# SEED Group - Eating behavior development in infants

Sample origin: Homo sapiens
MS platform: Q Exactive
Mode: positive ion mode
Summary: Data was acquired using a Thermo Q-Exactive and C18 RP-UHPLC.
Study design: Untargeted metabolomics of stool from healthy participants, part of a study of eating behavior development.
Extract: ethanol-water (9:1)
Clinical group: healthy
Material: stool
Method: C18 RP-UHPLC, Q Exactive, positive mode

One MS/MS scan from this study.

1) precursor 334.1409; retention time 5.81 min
67.0546   46 = C5H7+, 69.0702   34 = C5H9+, 81.0700   114 = C6H9+, 83.0857   35 = C6H11+, 85.0648   39 = C5H9O+, 87.0441   105 = C4H7O2+, 88.0475   35, 95.0855   122 = C7H11+, 97.1011   37 = C7H13+, 109.1012   80 = C8H13+, 123.1168   59 = C9H15+, 151.0755   93 = C9H11O2+, 197.1903   55, 334.1413   999 = C19H21NNaO3+ (precursor)
ID: C19H21NNaO3+; most likely C19H21NO3 as [M+Na]+. No structure assigned. Class: Benzodioxoles. Another ion of the same compound would help confirm this.
